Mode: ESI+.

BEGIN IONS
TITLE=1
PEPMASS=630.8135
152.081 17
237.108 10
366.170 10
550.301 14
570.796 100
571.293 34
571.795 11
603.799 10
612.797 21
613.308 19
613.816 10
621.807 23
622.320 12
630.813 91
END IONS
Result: Losses from the precursor: HCN to 603.799, C2H4O2 to 570.796. No formula scored well. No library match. Retention time: 153 s.

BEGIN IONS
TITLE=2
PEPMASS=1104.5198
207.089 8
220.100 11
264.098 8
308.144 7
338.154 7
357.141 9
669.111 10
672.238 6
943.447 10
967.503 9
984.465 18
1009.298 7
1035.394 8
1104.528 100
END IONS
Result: No formula scored well. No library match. Retention time: 166 s.

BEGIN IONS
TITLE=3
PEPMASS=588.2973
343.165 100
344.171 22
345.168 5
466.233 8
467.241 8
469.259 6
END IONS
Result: Ion C33H39N4O6+, likely [M+H]+ of C33H38N4O6; structure open. The selected precursor is its M+1 isotope peak. Retention time: 182 s.

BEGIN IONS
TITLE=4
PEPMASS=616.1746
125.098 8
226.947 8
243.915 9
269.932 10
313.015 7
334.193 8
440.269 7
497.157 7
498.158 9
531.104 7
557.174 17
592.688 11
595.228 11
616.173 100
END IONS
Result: Small ions: 125.098 C8H13O+. No formula scored well. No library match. Retention time: 234 s.

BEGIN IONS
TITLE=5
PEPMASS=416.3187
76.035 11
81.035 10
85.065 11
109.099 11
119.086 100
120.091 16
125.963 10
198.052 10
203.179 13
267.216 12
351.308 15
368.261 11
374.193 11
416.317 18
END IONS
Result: Fragments: 203.179 C15H23+, 119.086 C9H11+. Ion formula probably C26H42NO3+. Retention time: 243 s.

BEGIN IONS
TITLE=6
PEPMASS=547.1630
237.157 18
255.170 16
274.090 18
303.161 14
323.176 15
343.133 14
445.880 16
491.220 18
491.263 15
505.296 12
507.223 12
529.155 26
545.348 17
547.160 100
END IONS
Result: Losses from the precursor: H2O to 529.155. No formula scored well. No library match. Retention time: 272 s.

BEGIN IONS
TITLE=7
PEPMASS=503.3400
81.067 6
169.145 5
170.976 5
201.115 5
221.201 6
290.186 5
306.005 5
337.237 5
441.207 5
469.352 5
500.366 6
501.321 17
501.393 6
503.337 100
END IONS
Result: Losses from the precursor: H2S to 469.352. No formula scored well. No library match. Retention time: 290 s.

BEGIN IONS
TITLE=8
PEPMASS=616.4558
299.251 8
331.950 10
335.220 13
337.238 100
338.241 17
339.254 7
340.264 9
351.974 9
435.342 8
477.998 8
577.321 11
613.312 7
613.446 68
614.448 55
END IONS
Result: Ion formula probably C36H64NaO6+. The selected precursor is its M+1 isotope peak. Retention time: 335 s.

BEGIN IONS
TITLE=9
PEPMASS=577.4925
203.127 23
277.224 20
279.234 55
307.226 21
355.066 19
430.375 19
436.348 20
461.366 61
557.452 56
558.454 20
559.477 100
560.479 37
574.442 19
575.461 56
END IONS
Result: Losses from the precursor: H2O to 559.477. No formula scored well. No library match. Retention time: 343 s.

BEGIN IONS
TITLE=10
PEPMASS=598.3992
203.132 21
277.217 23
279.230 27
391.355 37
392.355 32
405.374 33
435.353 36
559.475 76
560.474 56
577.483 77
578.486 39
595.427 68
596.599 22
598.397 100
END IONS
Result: No formula scored well. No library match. Retention time: 348 s.

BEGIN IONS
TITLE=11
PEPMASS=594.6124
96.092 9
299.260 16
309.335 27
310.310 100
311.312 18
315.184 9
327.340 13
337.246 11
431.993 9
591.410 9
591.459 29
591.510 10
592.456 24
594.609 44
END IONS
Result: Ranked ion formulas (unconfirmed): C39H80NO2+ 0.11. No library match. Retention time: 369 s.

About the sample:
Species: Homo sapiens
Mass spectrometer: maXis
Preparation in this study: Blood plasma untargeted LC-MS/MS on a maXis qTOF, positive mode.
Material: blood plasma
Treatment: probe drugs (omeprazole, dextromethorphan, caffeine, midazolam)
Method: LC-MS/MS positive mode maXis
Time: 060 min after dosing
Clinical group: before antibiotics
Dataset: INN - Drug Metabolism Blood
Tags: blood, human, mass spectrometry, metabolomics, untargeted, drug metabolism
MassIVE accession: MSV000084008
